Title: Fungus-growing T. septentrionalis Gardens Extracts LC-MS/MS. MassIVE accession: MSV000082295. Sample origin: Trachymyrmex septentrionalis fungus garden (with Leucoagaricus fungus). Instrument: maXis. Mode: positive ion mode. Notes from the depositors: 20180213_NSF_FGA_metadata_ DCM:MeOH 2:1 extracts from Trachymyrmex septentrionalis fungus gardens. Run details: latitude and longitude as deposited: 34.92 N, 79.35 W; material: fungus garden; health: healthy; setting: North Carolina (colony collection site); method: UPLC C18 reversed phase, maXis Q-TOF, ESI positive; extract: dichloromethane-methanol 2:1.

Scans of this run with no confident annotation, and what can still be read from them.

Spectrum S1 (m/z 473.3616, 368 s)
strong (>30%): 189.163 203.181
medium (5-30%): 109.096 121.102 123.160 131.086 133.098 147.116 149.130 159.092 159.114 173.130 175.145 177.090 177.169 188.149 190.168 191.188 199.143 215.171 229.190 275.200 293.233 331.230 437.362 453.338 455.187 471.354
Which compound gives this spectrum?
The ion is C30H49O4+. Some main peaks are unassigned, so the spectrum may be mixed.

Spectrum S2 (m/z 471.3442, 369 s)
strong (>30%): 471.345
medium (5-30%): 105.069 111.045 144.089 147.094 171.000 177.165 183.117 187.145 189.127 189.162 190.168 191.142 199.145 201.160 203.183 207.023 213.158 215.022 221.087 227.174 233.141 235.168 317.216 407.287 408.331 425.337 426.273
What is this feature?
Tentative composition C30H47O4+. A better scan would help confirm this.

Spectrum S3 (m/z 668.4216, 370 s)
strong (>30%): 264.194 323.224 622.033
medium (5-30%): 175.068 187.104 231.173 238.179 254.209 256.126 [C6H18N5O6+] 265.201 282.204 [C11H28N3O5+] 283.205 [C20H27O+] 333.220 334.215 351.186 351.229 402.235 [C17H32N5O6+] 405.238 420.246 438.266 491.316 496.273 [C23H38N5O7+] 537.327 [C27H45N4O7+] 540.006 582.202 623.042 624.037 665.344
Best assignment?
Tentative composition C33H58N5O9+.
Structure candidates for C33H57N5O9 [M+H]+, most likely first: Stephensiolide F, CCCCCCC=CCCCC(=O)NC1C(=O)NC(CO)C(=O)NC(CO)C(=O)NC(C(C)C)C(=O)NC(C(C)CC)C(=O)OC1C (0.20); not listed (0.80)

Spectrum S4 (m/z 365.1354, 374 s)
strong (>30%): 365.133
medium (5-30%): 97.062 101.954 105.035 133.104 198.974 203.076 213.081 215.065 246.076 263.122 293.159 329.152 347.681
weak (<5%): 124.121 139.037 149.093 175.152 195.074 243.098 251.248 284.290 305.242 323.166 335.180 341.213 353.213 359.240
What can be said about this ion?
The ion is C20H22NaO5+. This ion alone may not settle the call.

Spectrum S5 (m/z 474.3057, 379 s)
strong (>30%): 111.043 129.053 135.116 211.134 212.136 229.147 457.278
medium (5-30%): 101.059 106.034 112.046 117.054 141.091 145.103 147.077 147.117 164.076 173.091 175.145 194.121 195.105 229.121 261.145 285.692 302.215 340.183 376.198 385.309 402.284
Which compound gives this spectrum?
Precursor loses NH3 to 457.278. Low-mass fragments fit 147.117 C11H15+, 117.054 C5H9O3+.

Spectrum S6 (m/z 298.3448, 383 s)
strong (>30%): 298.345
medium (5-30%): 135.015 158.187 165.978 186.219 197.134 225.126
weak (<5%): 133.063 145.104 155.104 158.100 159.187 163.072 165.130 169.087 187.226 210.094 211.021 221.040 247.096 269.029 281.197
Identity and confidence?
Tentative composition C20H44N+. A better scan would help confirm this.

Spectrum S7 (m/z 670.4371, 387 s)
strong (>30%): 231.169 256.127 266.209 [C11H28N3O4+] 284.221 307.233 [C13H31N4O4+] 335.230 [C14H31N4O5+] 353.242 404.257 [C22H34N3O4+] 405.235 [C17H33N4O7+] 422.261 [C17H36N5O7+] 440.285 622.030
medium (5-30%): 153.061 175.075 [C11H11O2+] 186.151 187.108 [C8H15N2O3+] 238.212 256.226 [C15H30NO2+] 267.210 325.249 [C18H33N2O3+] 326.247 387.228 [C19H33NO7+•] 423.270 [C19H39N2O8+] 442.271 457.342 459.288 522.337 670.433 [C33H60N5O9+ precursor]
What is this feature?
Likely formula C33H59N5O9 ([M+H]+, ion C33H60N5O9+).
Structure candidates for C33H59N5O9 [M+H]+, most likely first: Stephensiolide I, CCCCCCCCCCCC(=O)NC1C(=O)NC(CO)C(=O)NC(CO)C(=O)NC(C(C)C)C(=O)NC(C(C)CC)C(=O)OC1C (0.38); not listed (0.62)

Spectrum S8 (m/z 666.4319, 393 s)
strong (>30%): 184.073 [C5H15NO4P+] 622.028
medium (5-30%): 115.088 539.990 566.247 582.254 623.033 651.238
weak (<5%): 109.103 123.042 138.061 179.031 181.100 217.120 315.190 321.143 330.196 356.233 367.200 451.227 477.988 481.184 495.241 496.202 540.209 579.378 652.243 666.439 [C33H65NO10P+ precursor]
Annotation?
Tentative composition C33H65NO10P+.

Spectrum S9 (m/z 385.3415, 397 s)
strong (>30%): 268.299 [C18H38N+] 269.300 292.303 310.311 [C20H40NO+] 311.306 [C19H39N2O+]
medium (5-30%): 95.087 [C7H11+] 96.080 [C6H10N+] 97.061 97.100 [C7H13+] 103.048 109.104 112.042 121.102 [C9H13+] 123.114 130.043 131.059 135.120 137.127 148.059 149.132 [C11H17+] 167.106 [C10H15O2+] 268.256 275.269 [C15H35N2O2+] 293.307 385.340 [C22H45N2O3+ precursor]
weak (<5%): 154.125 160.119 262.079
What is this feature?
Tentative composition C22H45N2O3+. A better scan would help confirm this.

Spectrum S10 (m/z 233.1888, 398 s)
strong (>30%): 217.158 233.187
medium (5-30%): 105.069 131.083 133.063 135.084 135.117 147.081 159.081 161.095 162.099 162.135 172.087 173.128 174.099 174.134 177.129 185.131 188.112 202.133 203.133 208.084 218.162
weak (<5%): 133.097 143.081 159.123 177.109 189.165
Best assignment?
Low-mass fragments fit 135.117 C10H15+.

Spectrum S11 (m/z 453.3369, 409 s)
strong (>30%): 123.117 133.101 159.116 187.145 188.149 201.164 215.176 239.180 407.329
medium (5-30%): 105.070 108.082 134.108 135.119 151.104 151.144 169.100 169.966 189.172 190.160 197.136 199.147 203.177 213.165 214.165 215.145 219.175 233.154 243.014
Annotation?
The ion is C30H45O3+. Some main peaks are unassigned, so the spectrum may be mixed.

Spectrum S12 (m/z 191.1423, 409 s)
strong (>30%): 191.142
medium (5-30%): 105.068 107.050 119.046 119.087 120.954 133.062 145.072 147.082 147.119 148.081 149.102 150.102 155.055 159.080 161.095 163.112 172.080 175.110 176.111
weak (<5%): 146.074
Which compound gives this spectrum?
Likely formula C13H18O ([M+H]+, ion C13H19O+).

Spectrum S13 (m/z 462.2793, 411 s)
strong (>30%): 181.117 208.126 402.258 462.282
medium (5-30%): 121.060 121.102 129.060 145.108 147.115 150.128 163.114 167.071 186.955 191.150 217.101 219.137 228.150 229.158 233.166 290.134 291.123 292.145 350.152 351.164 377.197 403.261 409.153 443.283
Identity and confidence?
Precursor loses C2H4O2 to 402.258. Low-mass fragments fit 150.128 C10H16N+, 121.102 C9H13+.

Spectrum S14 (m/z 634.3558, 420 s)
strong (>30%): 214.161 [C15H20N+] 233.154 [C15H21O2+] 260.164 574.342 634.355 [C30H48N7O8+ precursor]
medium (5-30%): 110.102 133.098 [C5H13N2O2+] 145.100 150.128 [C10H16N+] 155.034 180.139 [C11H18NO+] 199.148 [C15H19+] 206.041 272.243 [C13H30N5O+] 278.179 [C19H22N2+•] 279.187 [C19H23N2+] 302.138 309.230 [C16H29N4O2+] 320.191 [C12H26N5O5+] 338.187 [C20H24N3O2+] 375.224 [C16H31N4O6+] 403.185 463.204 [C21H29N5O7+•] 468.362 514.315 575.337 583.204 631.371
Which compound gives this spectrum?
Tentative composition C30H48N7O8+. The call may need more than this one scan.

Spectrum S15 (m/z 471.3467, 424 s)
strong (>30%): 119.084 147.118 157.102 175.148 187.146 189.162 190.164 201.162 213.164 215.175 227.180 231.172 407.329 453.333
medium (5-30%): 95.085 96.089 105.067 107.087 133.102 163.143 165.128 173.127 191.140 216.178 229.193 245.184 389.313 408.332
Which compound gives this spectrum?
The ion is C30H47O4+.

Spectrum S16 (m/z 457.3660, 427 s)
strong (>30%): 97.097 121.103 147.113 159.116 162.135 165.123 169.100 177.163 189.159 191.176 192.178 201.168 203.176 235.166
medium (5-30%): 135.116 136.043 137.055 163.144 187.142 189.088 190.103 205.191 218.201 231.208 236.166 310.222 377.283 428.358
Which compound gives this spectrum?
Tentative composition C30H49O3+. A better scan would help confirm this.

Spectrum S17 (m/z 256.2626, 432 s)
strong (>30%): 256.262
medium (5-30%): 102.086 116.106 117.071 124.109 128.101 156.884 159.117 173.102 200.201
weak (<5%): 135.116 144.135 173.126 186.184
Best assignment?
Precursor loses C4H8 to 200.201.

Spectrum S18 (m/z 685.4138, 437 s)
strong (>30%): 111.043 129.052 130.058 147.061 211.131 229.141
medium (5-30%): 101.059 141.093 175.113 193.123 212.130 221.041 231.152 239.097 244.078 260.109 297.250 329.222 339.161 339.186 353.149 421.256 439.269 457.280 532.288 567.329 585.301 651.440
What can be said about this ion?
Unassigned.

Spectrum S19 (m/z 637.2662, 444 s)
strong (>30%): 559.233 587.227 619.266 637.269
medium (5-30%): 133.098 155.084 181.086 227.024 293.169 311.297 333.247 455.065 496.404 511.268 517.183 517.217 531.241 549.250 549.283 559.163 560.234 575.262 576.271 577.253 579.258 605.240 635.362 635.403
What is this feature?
Precursor loses CH4O to 605.240.
